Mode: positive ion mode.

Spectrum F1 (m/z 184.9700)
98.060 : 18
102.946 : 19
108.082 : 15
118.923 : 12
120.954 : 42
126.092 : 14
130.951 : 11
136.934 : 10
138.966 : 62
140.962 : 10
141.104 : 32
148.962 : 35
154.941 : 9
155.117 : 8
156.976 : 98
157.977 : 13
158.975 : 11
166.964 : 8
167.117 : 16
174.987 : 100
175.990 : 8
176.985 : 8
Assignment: Reads as inorganic or metal-containing ion. Retention 14 s.

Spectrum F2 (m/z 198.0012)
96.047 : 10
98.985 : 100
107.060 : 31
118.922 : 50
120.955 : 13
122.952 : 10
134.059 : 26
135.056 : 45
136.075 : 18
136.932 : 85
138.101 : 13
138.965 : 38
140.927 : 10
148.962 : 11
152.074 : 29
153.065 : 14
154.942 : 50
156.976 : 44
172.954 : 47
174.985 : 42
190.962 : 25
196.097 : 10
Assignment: Reads as inorganic or metal-containing ion. A better scan would help confirm this. Retention 15 s.

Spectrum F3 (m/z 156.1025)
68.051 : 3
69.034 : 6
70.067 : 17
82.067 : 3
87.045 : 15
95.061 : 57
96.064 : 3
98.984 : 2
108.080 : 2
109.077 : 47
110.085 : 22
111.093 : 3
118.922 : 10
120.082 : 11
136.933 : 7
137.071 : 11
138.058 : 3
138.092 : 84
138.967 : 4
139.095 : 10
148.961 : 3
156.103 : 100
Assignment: C8H14NO2+; most likely C8H13NO2 as [M+H]+. No structure assigned. Retention 15 s.

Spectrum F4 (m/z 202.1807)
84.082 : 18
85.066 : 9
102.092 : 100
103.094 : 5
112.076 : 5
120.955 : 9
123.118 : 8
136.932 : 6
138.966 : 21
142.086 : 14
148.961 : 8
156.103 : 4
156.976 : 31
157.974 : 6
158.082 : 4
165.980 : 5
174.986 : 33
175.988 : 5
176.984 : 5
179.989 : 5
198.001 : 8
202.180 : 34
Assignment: [M+H]+ of C11H23NO2; best candidate, uncertain: 4-Hydroxy-1-(2-hydroxyethyl)-2,2,6,6-tetramethylpiperidine, CC1(C)CC(O)CC(C)(C)N1CCO. Retention 16 s.
Candidates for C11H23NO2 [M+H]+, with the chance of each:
  4-Hydroxy-1-(2-hydroxyethyl)-2,2,6,6-tetramethylpiperidine, CC1(C)CC(O)CC(C)(C)N1CCO 0.51
  1-(2-hydroxyethyl)-2,2,5,5-tetramethylpiperidin-4-ol, CC1(C)CN(CCO)C(C)(C)CC1O 0.03
  something else 0.46
Peaks:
  202.180 = C11H24NO2+ precursor
  123.118 = C9H15+ (loss of C2H9NO2)
  102.092 = C5H12NO+ (loss of C6H12O)
  85.066 = C5H9O+ (loss of C6H15NO)
  84.082 = C5H10N+ (loss of C6H14O2)

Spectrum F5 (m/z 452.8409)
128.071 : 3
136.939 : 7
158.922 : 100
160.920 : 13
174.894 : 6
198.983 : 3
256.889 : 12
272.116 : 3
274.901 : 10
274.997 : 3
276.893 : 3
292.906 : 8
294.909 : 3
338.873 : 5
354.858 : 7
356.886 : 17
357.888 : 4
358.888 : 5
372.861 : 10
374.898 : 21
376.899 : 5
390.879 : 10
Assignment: Reads as inorganic or metal-containing ion. Retention 16 s.

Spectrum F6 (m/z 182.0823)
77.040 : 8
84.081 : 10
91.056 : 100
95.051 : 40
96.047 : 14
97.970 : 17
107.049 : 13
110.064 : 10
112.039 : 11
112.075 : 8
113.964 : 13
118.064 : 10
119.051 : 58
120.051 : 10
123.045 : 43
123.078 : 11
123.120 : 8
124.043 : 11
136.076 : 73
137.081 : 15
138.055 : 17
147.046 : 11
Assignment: Likely Tyrosine, NC(Cc1ccc(O)cc1)C(=O)O (C9H11NO3, [M+H]+). Retention 21 s.
Candidates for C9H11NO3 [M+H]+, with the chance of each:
  Tyrosine, NC(Cc1ccc(O)cc1)C(=O)O 0.85
  something else 0.15
Peaks:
  147.046 = C9H7O2+ (loss of H2O + NH3)
  138.055 = C7H8NO2+ (loss of C2H4O)
  136.076 = C8H10NO+ tyrosine immonium
  119.051 = C8H7O+ (loss of CH5NO2)
  112.075 = C6H10NO+ (loss of C3H2O2)
  112.039 = C5H6NO2+ (loss of C4H6O)
  107.049 = C7H7O+ hydroxybenzyl
  95.051 = C6H7O+ (loss of C3H5NO2)
  91.056 = C7H7+ benzyl/tropylium
  84.081 = C5H10N+ (loss of C4H2O3)
  77.040 = C6H5+ phenyl

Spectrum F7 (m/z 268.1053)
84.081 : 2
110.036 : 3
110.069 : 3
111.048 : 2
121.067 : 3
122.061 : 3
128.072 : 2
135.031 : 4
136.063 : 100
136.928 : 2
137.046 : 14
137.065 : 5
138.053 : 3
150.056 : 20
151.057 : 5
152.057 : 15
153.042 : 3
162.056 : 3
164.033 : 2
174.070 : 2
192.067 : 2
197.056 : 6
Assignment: Likely Adenosine, Nc1ncnc2c1ncn2C1OC(CO)C(O)C1O (C10H13N5O4, [M+H]+). Retention 22 s.
Candidates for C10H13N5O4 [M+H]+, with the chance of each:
  Adenosine, Nc1ncnc2c1ncn2C1OC(CO)C(O)C1O 0.72
  something else 0.28
Peaks:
  197.056 = C8H9N2O4+ (loss of C2H5N3)
  152.057 = C5H6N5O+ (loss of C5H8O3)
  150.056 = C8H8NO2+ (loss of C2H6N4O2)
  136.063 = C5H6N5+ protonated adenine

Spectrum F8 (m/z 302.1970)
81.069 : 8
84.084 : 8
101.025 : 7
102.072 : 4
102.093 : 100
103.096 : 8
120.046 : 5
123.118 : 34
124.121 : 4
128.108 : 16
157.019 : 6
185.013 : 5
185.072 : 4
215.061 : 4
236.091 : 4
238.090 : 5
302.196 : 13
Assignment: [M+H]+ of C15H27NO5; best candidate, uncertain: CC1(C)CC(OC(=O)CCC(=O)O)CC(C)(C)N1CCO. A better scan would help confirm this. Retention 51 s.
Candidates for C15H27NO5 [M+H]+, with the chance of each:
  CC1(C)CC(OC(=O)CCC(=O)O)CC(C)(C)N1CCO 0.52
  CC1(C)CC(O)CC(C)(C)N1CCOC(=O)CCC(=O)O 0.04
  CCON1C(C)(C)CC(OC(=O)CCC(=O)O)CC1(C)C 0.03
  CC(O)N1C(C)(C)CC(OC(=O)CCC(=O)O)CC1(C)C 0.03
  something else 0.38
Peaks:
  302.196 = C15H28NO5+ precursor
  128.108 = C7H14NO+ (loss of C8H14O4)
  123.118 = C9H15+ (loss of C6H13NO5)
  120.046 = C7H6NO+ (loss of C8H22O4)
  102.093 = C5H12NO+
  101.025 = C4H5O3+
  81.069 = C6H9+

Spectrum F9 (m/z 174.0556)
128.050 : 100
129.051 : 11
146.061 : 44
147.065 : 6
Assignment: [M+H]+ of C10H7NO2; best candidate, uncertain: 2-quinolinecarboxylic acid, O=C(O)c1ccc2ccccc2n1. Retention 89 s.
Candidates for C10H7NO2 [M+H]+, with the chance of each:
  2-quinolinecarboxylic acid, O=C(O)c1ccc2ccccc2n1 0.64
  something else 0.36
Peaks:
  146.061 = C9H8NO+ (loss of CO)
  128.050 = C9H6N+ (loss of CH2O2)

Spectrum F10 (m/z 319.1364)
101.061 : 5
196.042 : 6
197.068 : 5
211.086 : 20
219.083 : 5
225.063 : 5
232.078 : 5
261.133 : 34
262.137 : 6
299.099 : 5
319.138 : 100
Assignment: Best ion formula, uncertain: C12H24NaO8+. A better scan would help confirm this. Retention 147 s.
Peaks:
  319.138 = C12H24NaO8+ precursor
  225.063 = C7H13O8+ (loss of C5H11Na)
  197.068 = C6H13O7+ (loss of C6H11NaO)
  101.061 = C5H9O2+

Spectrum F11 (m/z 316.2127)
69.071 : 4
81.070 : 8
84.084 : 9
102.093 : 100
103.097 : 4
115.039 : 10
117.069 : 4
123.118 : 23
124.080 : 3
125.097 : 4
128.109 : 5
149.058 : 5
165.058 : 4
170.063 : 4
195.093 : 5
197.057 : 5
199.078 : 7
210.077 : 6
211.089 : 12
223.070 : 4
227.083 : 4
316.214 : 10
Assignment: C16H30NO5+; most likely C16H29NO5 as [M+H]+. No structure assigned. Retention 156 s.
Candidates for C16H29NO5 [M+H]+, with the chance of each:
  COC(=O)CCC(=O)OCCN1C(C)(C)CC(O)CC1(C)C 0.11
  CC1(C)CC(OC(=O)CCCC(=O)O)CC(C)(C)N1CCO (in silico) 0.03
  COC(=O)CCC(=O)OC1CC(C)(C)N(CCO)C(C)(C)C1 (in silico) 0.03
  something else 0.83
Peaks:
  316.214 = C16H30NO5+ precursor
  128.109 = C7H14NO+ (loss of C9H16O4)
  123.118 = C9H15+ (loss of C7H15NO5)
  115.039 = C5H7O3+
  102.093 = C5H12NO+
  81.070 = C6H9+

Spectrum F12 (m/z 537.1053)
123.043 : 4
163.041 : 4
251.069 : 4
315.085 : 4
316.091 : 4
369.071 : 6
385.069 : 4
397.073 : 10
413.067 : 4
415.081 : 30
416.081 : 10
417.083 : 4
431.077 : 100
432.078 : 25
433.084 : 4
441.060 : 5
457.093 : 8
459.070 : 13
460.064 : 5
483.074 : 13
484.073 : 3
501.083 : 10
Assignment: C27H21O12+; most likely C27H20O12 as [M+H]+. No structure assigned. Retention 169 s.
Peaks:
  501.083 = C27H17O10+ (loss of 2 H2O)
  483.074 = C27H15O9+ (loss of 3 H2O)
  459.070 = C25H15O9+ (loss of C2H6O3)
  457.093 = C26H17O8+ (loss of CH4O4)
  441.060 = C25H13O8+ (loss of C2H8O4)
  431.077 = C24H15O8+ (loss of C3H6O4)
  415.081 = C24H15O7+ (loss of C3H6O5)
  413.067 = C24H13O7+ (loss of C3H8O5)
  397.073 = C24H13O6+ (loss of C3H8O6)

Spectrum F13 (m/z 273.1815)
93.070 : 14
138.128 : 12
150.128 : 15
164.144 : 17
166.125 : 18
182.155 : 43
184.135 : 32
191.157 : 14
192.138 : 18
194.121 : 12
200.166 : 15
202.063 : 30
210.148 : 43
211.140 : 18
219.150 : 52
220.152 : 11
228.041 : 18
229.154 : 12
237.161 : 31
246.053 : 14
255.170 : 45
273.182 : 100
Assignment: Best ion formula, uncertain: C13H25N2O4+. Retention 171 s.
Peaks:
  273.182 = C13H25N2O4+ precursor
  255.170 = C13H23N2O3+ (loss of H2O)
  237.161 = C13H21N2O2+ (loss of 2 H2O)
  229.154 = C11H21N2O3+ (loss of C2H4O)
  219.150 = C13H19N2O+ (loss of 3 H2O)
  210.148 = C12H20NO2+ (loss of CH5NO2)
  200.166 = C11H22NO2+ (loss of C2H3NO2)
  194.121 = C11H16NO2+ (loss of C2H9NO2)
  192.138 = C12H18NO+ (loss of CH7NO3)
  191.157 = C12H19N2+ (loss of CH6O4)
  184.135 = C10H18NO2+ (loss of C3H7NO2)
  182.155 = C11H20NO+ (loss of C2H5NO3)
  166.125 = C10H16NO+ (loss of C3H9NO3)
  164.144 = C11H18N+ (loss of C2H7NO4)
  150.128 = C10H16N+ (loss of C3H9NO4)
  138.128 = C9H16N+ (loss of C4H9NO4)
  93.070 = C7H9+ (loss of C6H16N2O4)

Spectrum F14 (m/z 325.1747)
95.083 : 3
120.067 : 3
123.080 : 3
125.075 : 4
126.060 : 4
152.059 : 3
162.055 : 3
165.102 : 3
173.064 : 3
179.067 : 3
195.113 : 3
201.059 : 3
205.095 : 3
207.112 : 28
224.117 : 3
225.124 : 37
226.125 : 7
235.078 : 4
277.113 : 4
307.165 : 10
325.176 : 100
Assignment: Best ion formula, uncertain: C16H25N2O5+. A better scan would help confirm this. Retention 171 s.
Peaks:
  325.176 = C16H25N2O5+ precursor
  307.165 = C16H23N2O4+ (loss of H2O)
  225.124 = C11H17N2O3+ (loss of C5H8O2)
  207.112 = C11H15N2O2+ (loss of C5H10O3)
  195.113 = C10H15N2O2+ (loss of C6H10O3)
  179.067 = C5H11N2O5+ (loss of C11H14)
  165.102 = C9H13N2O+ (loss of C7H12O4)
  162.055 = C9H8NO2+ (loss of C7H17NO3)
  123.080 = C8H11O+
  120.067 = C4H10NO3+

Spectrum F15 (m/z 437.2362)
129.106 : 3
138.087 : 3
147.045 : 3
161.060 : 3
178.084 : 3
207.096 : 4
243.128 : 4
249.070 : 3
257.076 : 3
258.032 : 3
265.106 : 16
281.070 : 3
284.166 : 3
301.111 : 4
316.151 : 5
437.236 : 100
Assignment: Ion formula C18H38NaO10+; adduct and structure open. This ion alone may not settle the call. Retention 187 s.

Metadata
Sample origin: Ceratotherium simum simum
Acquired on: maXis
Study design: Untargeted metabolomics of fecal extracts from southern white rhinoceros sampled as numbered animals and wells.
Sample: extract: methanol; material: feces; method: C18 RP-UHPLC, positive mode, Bruker maXis Impact
Study: SD Zoo - TheWilds - Maxis
